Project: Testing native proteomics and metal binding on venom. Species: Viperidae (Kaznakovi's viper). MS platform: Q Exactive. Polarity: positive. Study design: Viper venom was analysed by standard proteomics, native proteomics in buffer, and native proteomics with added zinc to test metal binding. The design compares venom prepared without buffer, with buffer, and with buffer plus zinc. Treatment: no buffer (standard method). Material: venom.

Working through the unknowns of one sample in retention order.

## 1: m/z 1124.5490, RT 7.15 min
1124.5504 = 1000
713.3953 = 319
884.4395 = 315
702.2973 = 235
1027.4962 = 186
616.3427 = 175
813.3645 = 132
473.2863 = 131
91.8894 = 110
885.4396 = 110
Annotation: Ion C53H75N13NaO13+, likely [M+Na]+ of C53H75N13O13; structure open. Another ion of the same compound would help confirm this. Confidence 0.84.

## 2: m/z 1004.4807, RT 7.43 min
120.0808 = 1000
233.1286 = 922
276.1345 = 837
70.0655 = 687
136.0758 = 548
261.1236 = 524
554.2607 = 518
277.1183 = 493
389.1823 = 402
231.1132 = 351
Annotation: Low-mass fragments fit 70.0655 C4H8N+.

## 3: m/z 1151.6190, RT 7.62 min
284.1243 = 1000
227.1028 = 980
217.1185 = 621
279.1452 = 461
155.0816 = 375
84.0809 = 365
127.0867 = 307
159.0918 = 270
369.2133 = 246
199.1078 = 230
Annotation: Low-mass fragments fit 84.0809 C5H10N+.

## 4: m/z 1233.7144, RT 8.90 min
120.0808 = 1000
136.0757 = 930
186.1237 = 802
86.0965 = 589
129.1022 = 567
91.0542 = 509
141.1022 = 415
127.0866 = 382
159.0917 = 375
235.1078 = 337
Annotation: Low-mass fragments fit 86.0965 C5H12N+.

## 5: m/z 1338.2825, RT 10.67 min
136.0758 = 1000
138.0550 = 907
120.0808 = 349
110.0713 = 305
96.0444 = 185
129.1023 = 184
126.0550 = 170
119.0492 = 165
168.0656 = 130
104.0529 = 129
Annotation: Unknown.

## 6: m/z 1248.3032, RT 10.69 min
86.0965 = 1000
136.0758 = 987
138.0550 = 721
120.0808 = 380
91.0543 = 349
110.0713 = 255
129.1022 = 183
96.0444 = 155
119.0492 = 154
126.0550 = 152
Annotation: Low-mass fragments fit 86.0965 C5H12N+.

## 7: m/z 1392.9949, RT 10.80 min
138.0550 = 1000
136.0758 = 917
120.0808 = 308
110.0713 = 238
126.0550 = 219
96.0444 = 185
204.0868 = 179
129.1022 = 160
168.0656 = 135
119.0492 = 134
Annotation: Not annotated.

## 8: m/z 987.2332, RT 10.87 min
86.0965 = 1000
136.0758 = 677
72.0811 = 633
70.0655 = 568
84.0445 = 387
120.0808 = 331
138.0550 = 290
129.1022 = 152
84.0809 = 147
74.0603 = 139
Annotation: Low-mass fragments fit 86.0965 C5H12N+, 84.0809 C5H10N+, 74.0603 C3H8NO+, 72.0811 C4H10N+, 70.0655 C4H8N+.

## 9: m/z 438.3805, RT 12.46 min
89.0598 = 1000
133.0860 = 837
239.1491 = 693 "C10H23O6+ (loss of C13H29N)"
195.1229 = 96 "C8H19O5+"
151.0966 = 93 "C6H15O4+"
177.1122 = 88
357.1473 = 71
80.9481 = 62
240.1525 = 56
90.9767 = 54
Annotation: Ion C23H52NO6+, likely [M+NH4]+ of C23H48O6; structure open. Likely class: Organooxygen compounds. Confidence 0.89.
Ranked candidates for C23H48O6 [M+NH4]+: 2-[2-[2-[2-(2-tridecoxyethoxy)ethoxy]ethoxy]ethoxy]ethanol, CCCCCCCCCCCCCOCCOCCOCCOCCOCCO: 0.13; CCCCCCCCCCCC(C)OCCOCCOCCOCCOCCO (in silico): 0.08; CCCCCCCC(CCCCC)OCCOCCOCCOCCOCCO: 0.03; other: 0.76

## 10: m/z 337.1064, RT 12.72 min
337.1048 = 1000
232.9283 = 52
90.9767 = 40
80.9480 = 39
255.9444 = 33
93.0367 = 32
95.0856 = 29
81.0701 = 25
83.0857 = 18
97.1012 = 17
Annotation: Low-mass fragments fit 97.1012 C7H13+, 83.0857 C6H11+.

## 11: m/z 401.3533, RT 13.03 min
283.2634 = 1000
105.0700 = 667 "C8H9+"
384.3264 = 413 "C26H42NO+ (loss of NH3)"
131.0856 = 368 "C10H11+"
117.0699 = 254 "C9H9+"
361.2327 = 179
311.2946 = 179
90.9767 = 141
145.1012 = 138 "C11H13+"
385.3297 = 113
Annotation: Ion formula C26H45N2O+; adduct and structure open. Another ion of the same compound would help confirm this. Confidence 0.95.

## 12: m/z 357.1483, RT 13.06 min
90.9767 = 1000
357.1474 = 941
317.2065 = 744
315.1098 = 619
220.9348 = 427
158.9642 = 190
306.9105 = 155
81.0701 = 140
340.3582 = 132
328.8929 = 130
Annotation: Unassigned.

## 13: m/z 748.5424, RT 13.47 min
89.0598 = 1000 "C4H9O2+"
133.0860 = 515 "C6H13O3+"
85.1013 = 204 "C6H13+"
71.0859 = 193 "C5H11+"
57.0704 = 164 "C4H9+"
87.0441 = 157 "C4H7O2+"
117.0910 = 112 "C6H13O2+"
177.1122 = 102 "C8H17O4+"
90.9767 = 87
73.0651 = 85 "C4H9O+"
Annotation: [M+NH4]+ of C36H74O14; a weak lead is CCCCCCCCCCOCCOCCOCCOCCOCCOCCOCCOCCOCCOCCOCCOCCOCCO or something close to it. Likely class: Organooxygen compounds. Confidence 0.58.
Ranked candidates for C36H74O14 [M+NH4]+: CCCCCCCCCCOCCOCCOCCOCCOCCOCCOCCOCCOCCOCCOCCOCCOCCO: 0.58; other: 0.42

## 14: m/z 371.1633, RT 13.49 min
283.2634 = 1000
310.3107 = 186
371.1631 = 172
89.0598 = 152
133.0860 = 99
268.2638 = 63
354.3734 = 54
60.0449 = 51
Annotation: Low-mass fragments fit 89.0598 C4H9O2+, 60.0449 C2H6NO+.

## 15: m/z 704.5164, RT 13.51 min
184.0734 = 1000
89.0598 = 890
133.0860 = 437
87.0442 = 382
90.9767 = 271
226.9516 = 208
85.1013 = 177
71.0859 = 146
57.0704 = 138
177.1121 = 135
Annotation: Low-mass fragments fit 89.0598 C4H9O2+, 87.0442 C4H7O2+, 85.1013 C6H13+, 71.0859 C5H11+, 57.0704 C4H9+.

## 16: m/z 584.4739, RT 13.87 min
89.0598 = 1000 "C4H9O2+"
133.0859 = 659 "C6H13O3+"
371.2276 = 156 "C16H35O9+"
177.1122 = 142 "C8H17O4+"
87.0441 = 51 "C4H7O2+"
Annotation: [M+NH4]+ of C30H62O9; a weak lead is CCCCCCCCCCCCCCOCCOCCOCCOCCOCCOCCOCCOCCO or something close to it. Likely class: Organooxygen compounds. Confidence 0.62.
Ranked candidates for C30H62O9 [M+NH4]+: CCCCCCCCCCCCCCOCCOCCOCCOCCOCCOCCOCCOCCO: 0.62; other: 0.38

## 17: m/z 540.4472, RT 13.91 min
89.0598 = 1000
133.0860 = 772
327.2015 = 292 "C14H31O8+"
177.1122 = 140
134.0893 = 41
Annotation: [M+NH4]+ of C28H58O8; a weak lead is CCCCCCCCCCCCCCOCCOCCOCCOCCOCCOCCOCCO or something close to it. Likely class: Organooxygen compounds. Confidence 0.60.
Ranked candidates for C28H58O8 [M+NH4]+: CCCCCCCCCCCCCCOCCOCCOCCOCCOCCOCCOCCO: 0.60; other: 0.40

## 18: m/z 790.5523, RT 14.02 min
227.2007 = 1000 "C14H27O2+"
89.0598 = 247 "C4H9O2+"
133.0860 = 134 "C6H13O3+"
228.2041 = 117
Annotation: Likely CCCCCCCCCCCC(=O)OCCOCCOCCOCCOCCOCCOCCOCCOCCOCCOCCOCCOCCO or a close isomer (C38H76O15, [M+NH4]+). Likely class: Fatty Acyls. Confidence 0.73.
Ranked candidates for C38H76O15 [M+NH4]+: CCCCCCCCCCCC(=O)OCCOCCOCCOCCOCCOCCOCCOCCOCCOCCOCCOCCOCCO: 0.73; other: 0.27

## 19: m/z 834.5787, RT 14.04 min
227.2007 = 1000 "C14H27O2+"
89.0598 = 343 "C4H9O2+"
133.0860 = 189 "C6H13O3+"
228.2041 = 112
87.0442 = 98 "C4H7O2+"
90.9767 = 47
288.9223 = 45
Annotation: Likely CCCCCCCCCCCC(=O)OCCOCCOCCOCCOCCOCCOCCOCCOCCOCCOCCOCCOCCOCCO or a close isomer (C40H80O16, [M+NH4]+). Confidence 0.72.
Ranked candidates for C40H80O16 [M+NH4]+: CCCCCCCCCCCC(=O)OCCOCCOCCOCCOCCOCCOCCOCCOCCOCCOCCOCCOCCOCCO: 0.72; other: 0.28

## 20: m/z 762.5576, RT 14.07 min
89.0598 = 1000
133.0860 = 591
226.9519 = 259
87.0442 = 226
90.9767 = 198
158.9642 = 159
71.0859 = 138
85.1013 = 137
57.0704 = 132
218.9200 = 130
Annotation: Low-mass fragments fit 89.0598 C4H9O2+, 87.0442 C4H7O2+, 85.1013 C6H13+, 71.0859 C5H11+, 57.0704 C4H9+.

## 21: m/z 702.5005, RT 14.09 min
227.2007 = 1000 "C14H27O2+"
89.0598 = 183 "C4H9O2+"
228.2040 = 110
133.0860 = 106 "C6H13O3+"
Annotation: Likely CCCCCCCCCCCC(=O)OCCOCCOCCOCCOCCOCCOCCOCCOCCOCCOCCO or a close isomer (C34H68O13, [M+NH4]+). Likely class: Fatty Acyls. Confidence 0.75.
Ranked candidates for C34H68O13 [M+NH4]+: CCCCCCCCCCCC(=O)OCCOCCOCCOCCOCCOCCOCCOCCOCCOCCOCCO: 0.75; other: 0.25

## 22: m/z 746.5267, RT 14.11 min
227.2007 = 1000 "C14H27O2+"
89.0598 = 257 "C4H9O2+"
133.0860 = 169 "C6H13O3+"
228.2041 = 109
Annotation: Likely CCCCCCCCCCCC(=O)OCCOCCOCCOCCOCCOCCOCCOCCOCCOCCOCCOCCO or a close isomer (C36H72O14, [M+NH4]+). Likely class: Fatty Acyls. Confidence 0.70.
Ranked candidates for C36H72O14 [M+NH4]+: CCCCCCCCCCCC(=O)OCCOCCOCCOCCOCCOCCOCCOCCOCCOCCOCCOCCO: 0.70; other: 0.30

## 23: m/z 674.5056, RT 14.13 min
89.0598 = 1000 "C4H9O2+"
133.0860 = 462 "C6H13O3+"
90.9767 = 157
87.0442 = 156 "C4H7O2+"
227.2008 = 151 "C14H27O2+"
57.0704 = 132 "C4H9+"
85.1013 = 128 "C6H13+"
288.9219 = 125
228.2042 = 106
220.9347 = 100
Annotation: [M+NH4]+ of C33H68O12; a weak lead is CCCCCCCCCCCOCCOCCOCCOCCOCCOCCOCCOCCOCCOCCOCCO or something close to it. Likely class: Organooxygen compounds. Confidence 0.59.
Ranked candidates for C33H68O12 [M+NH4]+: CCCCCCCCCCCOCCOCCOCCOCCOCCOCCOCCOCCOCCOCCOCCO: 0.59; other: 0.41

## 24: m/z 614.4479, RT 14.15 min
227.2007 = 1000 "C14H27O2+"
89.0598 = 135 "C4H9O2+"
228.2040 = 120
133.0860 = 79 "C6H13O3+"
Annotation: Likely CCCCCCCCCCCC(=O)OCCOCCOCCOCCOCCOCCOCCOCCOCCO or a close isomer (C30H60O11, [M+NH4]+). Confidence 0.72.
Ranked candidates for C30H60O11 [M+NH4]+: CCCCCCCCCCCC(=O)OCCOCCOCCOCCOCCOCCOCCOCCOCCO: 0.72; other: 0.28

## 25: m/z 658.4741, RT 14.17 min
227.2007 = 1000 "C14H27O2+"
89.0598 = 191 "C4H9O2+"
133.0860 = 123 "C6H13O3+"
228.2041 = 120
Annotation: Likely CCCCCCCCCCCC(=O)OCCOCCOCCOCCOCCOCCOCCOCCOCCOCCO or a close isomer (C32H64O12, [M+NH4]+). Likely class: Fatty Acyls. Confidence 0.75.
Ranked candidates for C32H64O12 [M+NH4]+: CCCCCCCCCCCC(=O)OCCOCCOCCOCCOCCOCCOCCOCCOCCOCCO: 0.75; other: 0.25

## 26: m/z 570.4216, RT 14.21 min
227.2007 = 1000 "C14H27O2+"
228.2040 = 123
89.0598 = 113 "C4H9O2+"
133.0859 = 72 "C6H13O3+"
Annotation: Likely CCCCCCCCCCCC(=O)OCCOCCOCCOCCOCCOCCOCCOCCO or a close isomer (C28H56O10, [M+NH4]+). Likely class: Fatty Acyls. Confidence 0.76.
Ranked candidates for C28H56O10 [M+NH4]+: CCCCCCCCCCCC(=O)OCCOCCOCCOCCOCCOCCOCCOCCO: 0.76; other: 0.24

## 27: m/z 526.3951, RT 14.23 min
227.2007 = 1000 "C14H27O2+"
228.2041 = 126
89.0598 = 104 "C4H9O2+"
133.0860 = 63 "C6H13O3+"
Annotation: Likely CCCCCCCCCCCC(=O)OCCOCCOCCOCCOCCOCCOCCO or a close isomer (C26H52O9, [M+NH4]+). Likely class: Fatty Acyls. Confidence 0.73.
Ranked candidates for C26H52O9 [M+NH4]+: CCCCCCCCCCCC(=O)OCCOCCOCCOCCOCCOCCOCCO: 0.73; other: 0.27

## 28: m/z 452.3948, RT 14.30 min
89.0598 = 1000
133.0859 = 752
239.1490 = 732 "C10H23O6+"
371.1629 = 405
227.2006 = 101 "C14H27O2+"
80.9480 = 91
177.1122 = 72
385.1784 = 72
240.1523 = 69
151.0965 = 63 "C6H15O4+"
Annotation: [M+NH4]+ of C24H50O6; a weak lead is CCCCCCCCCCCCCCOCCOCCOCCOCCOCCO or something close to it. Likely class: Organooxygen compounds. Confidence 0.51.
Ranked candidates for C24H50O6 [M+NH4]+: CCCCCCCCCCCCCCOCCOCCOCCOCCOCCO: 0.51; other: 0.49

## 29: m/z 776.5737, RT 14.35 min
89.0598 = 1000 "C4H9O2+"
133.0860 = 540 "C6H13O3+"
87.0442 = 126 "C4H7O2+"
177.1122 = 112 "C8H17O4+"
Annotation: Tentative composition C38H82NO14+. Likely class: Organooxygen compounds. Confidence 0.50.
Ranked candidates for C38H78O14 [M+NH4]+: CCCCCCCCCCCCOCCOCCOCCOCCOCCOCCOCCOCCOCCOCCOCCOCCOCCO: 0.42; other: 0.58

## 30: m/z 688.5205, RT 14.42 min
89.0598 = 1000 "C4H9O2+"
133.0860 = 621 "C6H13O3+"
177.1122 = 137 "C8H17O4+"
87.0442 = 98 "C4H7O2+"
Annotation: Ion C34H74NO12+, likely [M+NH4]+ of C34H70O12; structure open. Likely class: Organooxygen compounds. Confidence 0.88.
Ranked candidates for C34H70O12 [M+NH4]+: CCCCCCCCCCCCOCCOCCOCCOCCOCCOCCOCCOCCOCCOCCOCCO: 0.36; CCCCCCCCCCC(C)OCCOCCOCCOCCOCCOCCOCCOCCOCCOCCOCCO (in silico): 0.04; other: 0.60
